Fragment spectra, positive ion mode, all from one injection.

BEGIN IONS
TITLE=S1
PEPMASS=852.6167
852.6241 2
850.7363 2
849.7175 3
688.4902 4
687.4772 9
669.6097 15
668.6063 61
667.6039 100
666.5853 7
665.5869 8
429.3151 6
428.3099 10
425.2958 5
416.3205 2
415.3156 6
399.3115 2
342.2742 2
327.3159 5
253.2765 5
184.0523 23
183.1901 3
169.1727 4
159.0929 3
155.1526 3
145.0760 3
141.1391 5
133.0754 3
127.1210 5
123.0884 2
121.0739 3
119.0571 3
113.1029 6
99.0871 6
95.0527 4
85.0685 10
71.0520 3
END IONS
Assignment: Best ion formula, uncertain: C48H87NO9P+. (p = 0.52). RT = 552 s.
Peak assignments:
  429.3151 = C31H41O+
  667.6039 = C45H79O3+

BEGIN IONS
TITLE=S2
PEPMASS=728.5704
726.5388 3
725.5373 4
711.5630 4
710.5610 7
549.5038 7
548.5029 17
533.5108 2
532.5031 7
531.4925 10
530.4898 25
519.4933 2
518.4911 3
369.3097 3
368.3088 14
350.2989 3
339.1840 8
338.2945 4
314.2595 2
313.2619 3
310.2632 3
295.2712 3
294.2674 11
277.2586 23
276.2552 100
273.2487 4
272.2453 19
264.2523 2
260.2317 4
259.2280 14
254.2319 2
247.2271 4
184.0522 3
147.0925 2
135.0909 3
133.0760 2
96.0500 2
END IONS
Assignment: Best ion formula, uncertain: C41H78NO9+. This scan alone may not settle the call. RT = 554 s

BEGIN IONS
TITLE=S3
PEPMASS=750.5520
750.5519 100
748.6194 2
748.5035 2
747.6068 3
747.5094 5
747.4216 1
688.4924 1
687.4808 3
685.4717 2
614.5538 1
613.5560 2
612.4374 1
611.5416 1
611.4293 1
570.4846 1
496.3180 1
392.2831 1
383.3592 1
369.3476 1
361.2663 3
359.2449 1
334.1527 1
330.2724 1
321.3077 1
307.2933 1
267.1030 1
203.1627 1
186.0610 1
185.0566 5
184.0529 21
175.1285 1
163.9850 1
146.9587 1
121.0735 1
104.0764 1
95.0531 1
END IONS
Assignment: Best ion formula, uncertain: C41H77NNaO9+. Another ion of the same compound would help confirm this. RT = 556 s

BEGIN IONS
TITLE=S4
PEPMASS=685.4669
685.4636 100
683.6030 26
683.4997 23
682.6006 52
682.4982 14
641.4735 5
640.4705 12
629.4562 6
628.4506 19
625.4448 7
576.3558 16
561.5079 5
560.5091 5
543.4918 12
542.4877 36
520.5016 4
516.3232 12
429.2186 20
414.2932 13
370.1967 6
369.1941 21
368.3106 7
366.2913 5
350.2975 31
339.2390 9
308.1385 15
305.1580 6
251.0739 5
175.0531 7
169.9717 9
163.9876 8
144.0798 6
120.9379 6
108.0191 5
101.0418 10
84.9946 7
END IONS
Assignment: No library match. Formula: undetermined. Losses from the precursor: C2H4O2 to 625.4448. Fragments with one fitting formula: 108.0191 C4H2N3O+. RT = 560 s

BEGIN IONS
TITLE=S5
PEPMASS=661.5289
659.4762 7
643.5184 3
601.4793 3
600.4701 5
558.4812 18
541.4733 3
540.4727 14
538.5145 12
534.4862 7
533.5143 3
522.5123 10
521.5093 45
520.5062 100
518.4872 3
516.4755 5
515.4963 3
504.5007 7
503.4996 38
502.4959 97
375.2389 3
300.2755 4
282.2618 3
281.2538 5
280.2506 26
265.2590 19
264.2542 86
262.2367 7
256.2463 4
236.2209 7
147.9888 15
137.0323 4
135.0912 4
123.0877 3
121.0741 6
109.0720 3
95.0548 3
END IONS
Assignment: Composition C36H74N2O6P+; not identified further. RT = 563 s

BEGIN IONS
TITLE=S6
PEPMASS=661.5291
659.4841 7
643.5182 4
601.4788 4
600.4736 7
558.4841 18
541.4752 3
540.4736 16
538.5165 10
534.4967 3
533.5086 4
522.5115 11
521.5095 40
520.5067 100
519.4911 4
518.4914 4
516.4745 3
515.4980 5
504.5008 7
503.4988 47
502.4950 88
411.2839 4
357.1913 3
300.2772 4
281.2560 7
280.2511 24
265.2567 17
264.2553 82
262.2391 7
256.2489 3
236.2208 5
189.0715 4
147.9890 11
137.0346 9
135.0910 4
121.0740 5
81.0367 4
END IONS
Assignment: Composition C36H74N2O6P+; not identified further. RT = 564 s

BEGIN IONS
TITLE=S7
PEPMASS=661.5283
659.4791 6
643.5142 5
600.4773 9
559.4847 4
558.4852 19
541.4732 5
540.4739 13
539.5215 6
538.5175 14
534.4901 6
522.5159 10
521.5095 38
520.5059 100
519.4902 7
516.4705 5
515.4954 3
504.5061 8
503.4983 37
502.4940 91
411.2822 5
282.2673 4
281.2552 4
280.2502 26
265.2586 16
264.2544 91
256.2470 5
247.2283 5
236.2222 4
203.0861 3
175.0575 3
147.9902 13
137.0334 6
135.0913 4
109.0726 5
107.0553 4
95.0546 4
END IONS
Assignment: Composition C36H74N2O6P+; not identified further. RT = 566 s

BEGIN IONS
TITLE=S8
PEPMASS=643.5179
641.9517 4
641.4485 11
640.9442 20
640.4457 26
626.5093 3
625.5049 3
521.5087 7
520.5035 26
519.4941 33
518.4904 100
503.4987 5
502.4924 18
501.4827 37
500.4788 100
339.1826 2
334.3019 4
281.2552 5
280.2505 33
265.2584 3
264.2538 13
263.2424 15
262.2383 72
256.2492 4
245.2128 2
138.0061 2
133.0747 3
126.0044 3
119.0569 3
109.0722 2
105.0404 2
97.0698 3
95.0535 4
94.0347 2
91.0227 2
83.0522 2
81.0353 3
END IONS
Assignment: Composition C36H72N2O5P+; not identified further. Another ion of the same compound would help confirm this. RT = 567 s

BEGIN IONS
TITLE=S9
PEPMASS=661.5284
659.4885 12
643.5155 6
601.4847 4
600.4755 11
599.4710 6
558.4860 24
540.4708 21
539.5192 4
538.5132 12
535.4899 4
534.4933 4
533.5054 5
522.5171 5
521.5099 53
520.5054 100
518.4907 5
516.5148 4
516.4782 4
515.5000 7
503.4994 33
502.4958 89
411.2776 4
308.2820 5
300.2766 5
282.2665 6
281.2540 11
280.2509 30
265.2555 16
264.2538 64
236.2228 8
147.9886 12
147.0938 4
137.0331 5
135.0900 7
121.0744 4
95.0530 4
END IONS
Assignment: Composition C36H74N2O6P+; not identified further. RT = 568 s

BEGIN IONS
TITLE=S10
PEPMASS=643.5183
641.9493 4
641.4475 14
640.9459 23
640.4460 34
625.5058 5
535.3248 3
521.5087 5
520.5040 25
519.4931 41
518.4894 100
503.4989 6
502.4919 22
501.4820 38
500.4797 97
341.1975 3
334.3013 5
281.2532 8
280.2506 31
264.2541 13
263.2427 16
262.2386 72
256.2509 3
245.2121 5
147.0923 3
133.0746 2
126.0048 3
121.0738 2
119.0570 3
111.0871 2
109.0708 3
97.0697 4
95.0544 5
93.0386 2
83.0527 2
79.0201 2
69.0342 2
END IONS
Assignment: Composition C36H72N2O5P+; not identified further. Another ion of the same compound would help confirm this. RT = 568 s

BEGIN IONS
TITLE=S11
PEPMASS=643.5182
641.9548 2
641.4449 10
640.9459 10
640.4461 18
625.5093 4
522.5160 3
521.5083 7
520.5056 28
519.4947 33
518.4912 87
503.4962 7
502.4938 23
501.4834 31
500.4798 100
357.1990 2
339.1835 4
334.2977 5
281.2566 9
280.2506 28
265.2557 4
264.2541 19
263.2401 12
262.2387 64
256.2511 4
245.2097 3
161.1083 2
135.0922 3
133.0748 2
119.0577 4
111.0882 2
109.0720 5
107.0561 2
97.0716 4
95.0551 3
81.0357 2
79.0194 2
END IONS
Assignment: Best ion formula, uncertain: C36H72N2O5P+. Another ion of the same compound would help confirm this. RT = 572 s

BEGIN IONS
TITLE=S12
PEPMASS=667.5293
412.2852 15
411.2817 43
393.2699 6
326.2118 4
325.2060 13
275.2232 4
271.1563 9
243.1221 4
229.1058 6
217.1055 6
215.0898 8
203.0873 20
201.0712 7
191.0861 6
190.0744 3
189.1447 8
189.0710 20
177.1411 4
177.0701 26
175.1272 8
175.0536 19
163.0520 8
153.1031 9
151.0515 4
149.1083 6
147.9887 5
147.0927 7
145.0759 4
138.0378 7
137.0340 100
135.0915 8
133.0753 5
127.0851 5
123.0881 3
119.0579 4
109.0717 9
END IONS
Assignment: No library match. Formula: undetermined. Fragments with one fitting formula: 137.0340 C6H5N2O2+, 135.0915 C8H11N2+. RT = 592 s

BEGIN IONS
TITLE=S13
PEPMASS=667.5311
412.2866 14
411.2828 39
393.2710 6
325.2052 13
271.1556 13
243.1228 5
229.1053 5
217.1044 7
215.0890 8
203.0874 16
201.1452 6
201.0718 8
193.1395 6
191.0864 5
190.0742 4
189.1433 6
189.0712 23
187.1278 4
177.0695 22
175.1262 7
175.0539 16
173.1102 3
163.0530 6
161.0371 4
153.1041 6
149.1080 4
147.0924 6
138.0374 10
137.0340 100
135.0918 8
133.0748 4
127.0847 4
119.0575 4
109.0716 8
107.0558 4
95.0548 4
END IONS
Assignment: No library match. Formula: undetermined. Fragments with one fitting formula: 137.0340 C6H5N2O2+, 135.0918 C8H11N2+. RT = 593 s

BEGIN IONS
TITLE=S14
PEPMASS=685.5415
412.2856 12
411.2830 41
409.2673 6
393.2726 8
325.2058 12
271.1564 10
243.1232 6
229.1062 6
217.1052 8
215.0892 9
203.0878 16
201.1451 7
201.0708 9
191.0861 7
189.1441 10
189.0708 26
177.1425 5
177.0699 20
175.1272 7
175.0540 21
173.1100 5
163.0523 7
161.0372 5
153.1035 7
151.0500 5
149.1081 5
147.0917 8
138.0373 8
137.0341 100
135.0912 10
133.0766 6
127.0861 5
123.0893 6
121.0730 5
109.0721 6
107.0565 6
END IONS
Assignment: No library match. Formula: undetermined. Fragments with one fitting formula: 147.0917 C9H11N2+, 137.0341 C6H5N2O2+, 135.0912 C8H11N2+, 133.0766 C8H9N2+. RT = 594 s

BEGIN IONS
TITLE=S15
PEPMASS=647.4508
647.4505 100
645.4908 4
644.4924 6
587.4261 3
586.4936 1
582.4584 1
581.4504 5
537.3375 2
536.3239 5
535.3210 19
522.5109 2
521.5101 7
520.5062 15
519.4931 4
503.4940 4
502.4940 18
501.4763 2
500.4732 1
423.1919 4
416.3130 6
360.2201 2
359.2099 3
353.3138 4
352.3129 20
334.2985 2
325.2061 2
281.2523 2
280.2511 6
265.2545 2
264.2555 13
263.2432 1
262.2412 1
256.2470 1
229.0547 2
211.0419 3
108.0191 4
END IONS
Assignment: Best ion formula, uncertain: C36H64NaO8+. This scan alone may not settle the call. RT = 600 s

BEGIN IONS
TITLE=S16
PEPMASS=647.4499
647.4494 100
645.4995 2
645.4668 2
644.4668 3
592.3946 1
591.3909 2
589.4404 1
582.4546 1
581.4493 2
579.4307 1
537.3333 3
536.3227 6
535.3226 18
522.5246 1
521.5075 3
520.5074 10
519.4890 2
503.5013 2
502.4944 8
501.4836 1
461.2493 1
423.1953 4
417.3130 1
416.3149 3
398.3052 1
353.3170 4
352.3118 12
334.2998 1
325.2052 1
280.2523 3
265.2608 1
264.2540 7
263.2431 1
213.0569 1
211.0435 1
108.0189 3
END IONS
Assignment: Best ion formula, uncertain: C36H64NaO8+. This scan alone may not settle the call. RT = 601 s

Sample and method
Sample origin: Sarcophyton glaucum
MS platform: maXis
Extract: dichloromethane-methanol (1:1)
Method: C18 reverse phase, ESI positive, maXis
Material: soft coral tissue, dried
Latitude and longitude as deposited: 7.54 N, 134.47 E
Genotype: clade F
Data set: Sarcophyton coral samples from Palau
MassIVE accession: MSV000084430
